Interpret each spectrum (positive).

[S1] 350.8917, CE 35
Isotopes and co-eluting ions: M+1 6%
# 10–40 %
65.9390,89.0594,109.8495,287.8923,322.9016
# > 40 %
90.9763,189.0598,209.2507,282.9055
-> Likely inorganic or metal-containing ion. Retention 833 s.

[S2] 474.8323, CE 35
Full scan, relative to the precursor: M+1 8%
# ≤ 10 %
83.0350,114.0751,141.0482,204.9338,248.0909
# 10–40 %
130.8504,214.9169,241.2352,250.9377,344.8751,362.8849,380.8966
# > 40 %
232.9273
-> Likely inorganic or metal-containing ion. Retention 833 s.

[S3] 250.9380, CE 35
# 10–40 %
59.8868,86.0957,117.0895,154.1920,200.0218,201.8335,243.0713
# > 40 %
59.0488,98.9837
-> Unassigned. The spectrum may be mixed. Retention 833 s.

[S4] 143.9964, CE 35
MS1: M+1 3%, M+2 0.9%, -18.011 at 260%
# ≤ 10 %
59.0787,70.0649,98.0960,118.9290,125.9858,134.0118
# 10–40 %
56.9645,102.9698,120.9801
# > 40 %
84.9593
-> Likely inorganic or metal-containing ion. Retention 833 s.

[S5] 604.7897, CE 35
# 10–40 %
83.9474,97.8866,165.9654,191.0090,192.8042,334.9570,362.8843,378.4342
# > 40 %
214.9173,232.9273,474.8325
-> Likely inorganic or metal-containing ion. Retention 834 s.

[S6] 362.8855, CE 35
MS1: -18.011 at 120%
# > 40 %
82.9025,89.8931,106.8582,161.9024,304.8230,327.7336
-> Likely inorganic or metal-containing ion. Retention 834 s.

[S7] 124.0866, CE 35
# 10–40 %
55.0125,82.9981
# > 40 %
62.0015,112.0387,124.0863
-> Best ion formula, uncertain: C6H10N3+. The spectrum may be mixed. Retention 834 s.

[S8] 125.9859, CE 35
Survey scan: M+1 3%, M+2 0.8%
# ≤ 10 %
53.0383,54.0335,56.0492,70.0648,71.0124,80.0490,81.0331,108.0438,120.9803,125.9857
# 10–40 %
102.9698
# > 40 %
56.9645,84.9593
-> Likely calcium adduct ion: CaC3H4NO2+. Retention 834 s.

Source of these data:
Organism or sample type: Homo sapiens
Instrument: Obitrap ID-X Tribrid
Study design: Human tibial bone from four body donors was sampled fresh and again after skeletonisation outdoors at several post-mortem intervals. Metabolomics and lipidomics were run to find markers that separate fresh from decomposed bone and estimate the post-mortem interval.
Sample: clinical group: deceased body donor; decomposition stage: Skeletonised; method: HILIC, positive ESI, metabolomics; time: 872 days post-mortem; material: tibial bone
Data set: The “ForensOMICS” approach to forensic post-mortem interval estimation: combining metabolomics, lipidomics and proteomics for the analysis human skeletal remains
